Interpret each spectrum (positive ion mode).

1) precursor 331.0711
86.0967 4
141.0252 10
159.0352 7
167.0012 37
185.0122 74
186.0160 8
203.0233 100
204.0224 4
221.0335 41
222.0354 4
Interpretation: Reads as metal adduct ion. Observed at 0.7 min.

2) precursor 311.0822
92.0505 9 C6H6N+ (piece *c1ccc(N)cc1)
108.0449 35 C6H6NO+
109.0486 4
141.0541 5
154.0609 13 C6H8N3O2+ (piece *Nc1cc(OC)nc(OC)n1)
155.0695 8
156.0116 33 C6H6NO2S+ (piece *S(=O)(=O)c1ccc(N)cc1)
156.0773 100 C6H10N3O2+ (piece *Nc1cc(OC)nc(OC)n1)
157.0482 5
157.0795 6
173.0586 9
218.0250 10
245.1044 8 C12H13N4O2+
311.0819 16 precursor
Interpretation: [M+H]+ of C12H14N4O4S, probably Sulfadimethoxine, COc1cc(NS(=O)(=O)c2ccc(N)cc2)nc(OC)n1. Class: Benzene and substituted derivatives. Observed at 3.8 min.
Ranked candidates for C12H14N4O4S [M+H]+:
- Sulfadimethoxine, COc1cc(NS(=O)(=O)c2ccc(N)cc2)nc(OC)n1: 0.78
- sulphamoprine, COc1cc(OC)nc(NS(=O)(=O)c2ccc(N)cc2)n1: 0.09
- Sulfadoxine, COc1ncnc(NS(=O)(=O)c2ccc(N)cc2)c1OC: 0.05
- other: 0.08

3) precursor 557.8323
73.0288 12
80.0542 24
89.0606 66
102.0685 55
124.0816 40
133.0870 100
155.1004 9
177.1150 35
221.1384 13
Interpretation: Low-mass fragments fit 89.0606 C4H9O2+, 73.0288 C3H5O2+. Commonly read as 89.0606 (polyethylene glycol unit), though other structures fit. Observed at 3.9 min.

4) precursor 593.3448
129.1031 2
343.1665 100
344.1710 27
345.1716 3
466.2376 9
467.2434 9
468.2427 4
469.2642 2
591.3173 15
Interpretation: Tentative formulas, best first: C31H49N2O9+ 0.25. Observed at 4.0 min.

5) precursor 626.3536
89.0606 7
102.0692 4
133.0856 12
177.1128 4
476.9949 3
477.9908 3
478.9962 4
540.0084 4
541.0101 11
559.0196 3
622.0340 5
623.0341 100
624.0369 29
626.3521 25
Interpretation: Tentative composition C32H52NO11+. This scan alone may not settle the call. Much of the strong signal is not assigned to this ion. Observed at 4.0 min.

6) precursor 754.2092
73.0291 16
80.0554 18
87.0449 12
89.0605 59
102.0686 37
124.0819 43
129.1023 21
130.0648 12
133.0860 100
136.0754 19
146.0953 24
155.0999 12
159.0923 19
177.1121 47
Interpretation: Low-mass fragments fit 159.0923 C10H11N2+, 89.0605 C4H9O2+, 87.0449 C4H7O2+, 73.0291 C3H5O2+. Commonly read as 159.0923 (tryptophan immonium), 89.0605 (polyethylene glycol unit), though other structures fit. Observed at 4.7 min.

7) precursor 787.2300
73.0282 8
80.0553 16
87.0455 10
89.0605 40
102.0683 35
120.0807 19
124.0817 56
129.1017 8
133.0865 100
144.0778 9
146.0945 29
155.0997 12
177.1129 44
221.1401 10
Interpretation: Low-mass fragments fit 120.0807 C8H10N+, 89.0605 C4H9O2+, 73.0282 C3H5O2+. Commonly read as 120.0807 (phenylalanine immonium), 89.0605 (polyethylene glycol unit), though other structures fit. Observed at 4.8 min.

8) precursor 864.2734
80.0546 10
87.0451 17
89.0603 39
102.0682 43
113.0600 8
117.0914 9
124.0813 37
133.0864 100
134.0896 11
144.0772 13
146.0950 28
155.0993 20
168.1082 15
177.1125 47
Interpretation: Low-mass fragments fit 117.0914 C6H13O2+, 113.0600 C6H9O2+, 89.0603 C4H9O2+, 87.0451 C4H7O2+. Commonly read as 89.0603 (polyethylene glycol unit), though other structures fit. Observed at 4.8 min.

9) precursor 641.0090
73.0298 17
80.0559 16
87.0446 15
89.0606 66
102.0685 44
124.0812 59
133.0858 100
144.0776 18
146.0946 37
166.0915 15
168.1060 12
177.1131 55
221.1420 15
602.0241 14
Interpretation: Low-mass fragments fit 89.0606 C4H9O2+, 87.0446 C4H7O2+. Commonly read as 89.0606 (polyethylene glycol unit), though other structures fit. Observed at 5.1 min.

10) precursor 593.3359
124.0765 8
180.1023 100 C10H14NO2+
181.1055 11
303.1714 55 C17H23N2O3+
304.1738 10
343.1670 16 C19H23N2O4+
344.1732 9
468.2513 10 C26H34N3O5+
469.2533 4
Interpretation: Tentatively Urobilinogen, CCC1=C(C)C(Cc2[nH]c(Cc3[nH]c(CC4NC(=O)C(C)=C4CC)c(C)c3CCC(=O)O)c(CCC(=O)O)c2C)NC1=O (C33H44N4O6, [M+H]+). Observed at 5.1 min.
Ranked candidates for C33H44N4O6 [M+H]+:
- Urobilinogen, CCC1=C(C)C(Cc2[nH]c(Cc3[nH]c(CC4NC(=O)C(C)=C4CC)c(C)c3CCC(=O)O)c(CCC(=O)O)c2C)NC1=O: 0.65
- CCC1=C(C)C(Cc2[nH]c(Cc3[nH]c(CC4NC(=O)C(CC)=C4C)c(C)c3CCC(=O)O)c(CCC(=O)O)c2C)NC1=O: 0.06
- other: 0.29

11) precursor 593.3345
89.0610 10
102.0681 7
124.0778 11
133.0885 14
144.0775 4
166.0911 6
177.1135 5
180.1028 100 C10H14NO2+
181.1031 17
303.1720 66 C17H23N2O3+
304.1744 10
343.1684 17 C22H21N3O+•
344.1675 8
468.2550 9 C31H34NO3+
Interpretation: Tentatively Urobilinogen, CCC1=C(C)C(Cc2[nH]c(Cc3[nH]c(CC4NC(=O)C(C)=C4CC)c(C)c3CCC(=O)O)c(CCC(=O)O)c2C)NC1=O (C33H44N4O6, [M+H]+). Class: Tetrapyrroles and derivatives. Observed at 5.2 min.
Ranked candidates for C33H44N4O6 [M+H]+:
- Urobilinogen, CCC1=C(C)C(Cc2[nH]c(Cc3[nH]c(CC4NC(=O)C(C)=C4CC)c(C)c3CCC(=O)O)c(CCC(=O)O)c2C)NC1=O: 0.63
- CCC1=C(C)C(Cc2[nH]c(Cc3[nH]c(CC4NC(=O)C(CC)=C4C)c(C)c3CCC(=O)O)c(CCC(=O)O)c2C)NC1=O: 0.06
- other: 0.31

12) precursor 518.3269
86.0964 6 C5H12N+
104.1081 23 C5H14NO+
105.1129 3
124.9999 7 C2H6O4P+
146.9827 4
166.0626 3
184.0742 100 C5H15NO4P+
185.0772 3
258.1107 3
311.2565 3
335.2619 4
457.2242 3
500.3126 3
518.3266 16 precursor
Interpretation: Ion C26H49NO7P+, likely [M+H]+ of C26H48NO7P; structure open. Observed at 5.8 min.

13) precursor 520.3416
86.0967 4 C5H12N+
104.1072 24 C5H14NO+
125.0009 8 C2H6O4P+
146.9814 8
184.0738 100 C5H15NO4P+
185.0762 6
313.2742 8 C19H37O3+
459.2491 5
502.3322 3
518.3247 2
520.3398 17 precursor
Interpretation: Tentatively the lipid LPC 18:2 (C26H50NO7P, [M+H]+). Observed at 6.1 min.

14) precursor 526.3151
98.9854 3
124.9996 7 C2H6O4P+
155.0105 6 C3H8O5P+
173.0200 6
184.0740 100 C5H15NO4P+
185.0779 5
341.3062 41 C21H41O3+
342.3084 13
354.2981 5
526.3116 4 precursor
Interpretation: Tentatively the lipid LPS 18:0 (C24H48NO9P, [M+H]+). Observed at 6.6 min.

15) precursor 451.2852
95.0845 3
113.0001 53 CH6O4P+
121.1008 3
135.1165 4 C10H15+
169.0262 60 C4H10O5P+
170.0315 3
187.0368 8 C4H12O6P+
247.2417 3
339.2903 100 C21H39O3+
340.2962 17
Interpretation: [M+H]+ of C22H43O7P; a weak lead is CCCCCCCCC=CCCCCCCCC(=O)OCC(O)COP(=O)(O)OC or something close to it. Class: Glycerophospholipids. Observed at 6.8 min.
Ranked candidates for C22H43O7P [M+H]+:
- CCCCCCCCC=CCCCCCCCC(=O)OCC(O)COP(=O)(O)OC: 0.66
- CCCCCCCCC=CCCCCCCCC(=O)OC(CO)COP(=O)(O)OC: 0.07
- other: 0.27

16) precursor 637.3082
147.1162 7
239.0471 5 C11H12O4P+
295.1103 3
337.0244 26 C11H15O8P2+
338.0247 3
393.0882 34 C15H23O8P2+
394.0921 6
469.1229 6
525.1801 33 C25H35O8P2+
526.1872 8
581.2442 100 C29H43O8P2+
582.2486 35
583.2493 9
637.3080 38 precursor
Interpretation: Tentative composition C33H51O8P2+. Observed at 7.9 min.
Ranked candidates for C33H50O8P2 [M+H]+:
- CC(C)(C)c1ccc(OP2(=O)OCC3(CO2)COP(=O)(Oc2ccc(C(C)(C)C)cc2C(C)(C)C)OC3)c(C(C)(C)C)c1: 0.47
- other: 0.53

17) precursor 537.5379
281.2962 12 C18H37N2+
282.2800 100 C18H36NO+
283.2834 19
299.3061 18 C18H39N2O+
300.3094 3
537.5368 3 precursor
Interpretation: [M+H]+ of C34H68N2O2; a weak lead is N-[2-(hexadecanoylamino)ethyl]hexadecanamide, CCCCCCCCCCCCCCCC(=O)NCCNC(=O)CCCCCCCCCCCCCCC or something close to it. Class: Fatty Acyls. Observed at 9.7 min.
Ranked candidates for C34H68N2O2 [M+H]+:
- N-[2-(hexadecanoylamino)ethyl]hexadecanamide, CCCCCCCCCCCCCCCC(=O)NCCNC(=O)CCCCCCCCCCCCCCC: 0.68
- other: 0.32

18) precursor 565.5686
281.2957 13 C18H37N2+
282.2802 100 C18H36NO+
283.2836 19
284.2879 2
299.3068 24 C18H39N2O+
300.3092 7
309.3287 14 C20H41N2+
310.3120 95 C20H40NO+
311.3155 20
327.3387 27 C20H43N2O+
328.3403 5
565.5691 9 precursor
Interpretation: Likely N-[2-(hexadecanoylamino)ethyl]octadecanamide, CCCCCCCCCCCCCCCCCC(=O)NCCNC(=O)CCCCCCCCCCCCCCC or a close isomer (C36H72N2O2, [M+H]+). Observed at 10.1 min.
Ranked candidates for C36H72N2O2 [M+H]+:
- N-[2-(hexadecanoylamino)ethyl]octadecanamide, CCCCCCCCCCCCCCCCCC(=O)NCCNC(=O)CCCCCCCCCCCCCCC: 0.73
- other: 0.27

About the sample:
Organism: Homo sapiens
MS platform: impact
Material: intestinal biopsy
Clinical group: inflammatory bowel disease
MassIVE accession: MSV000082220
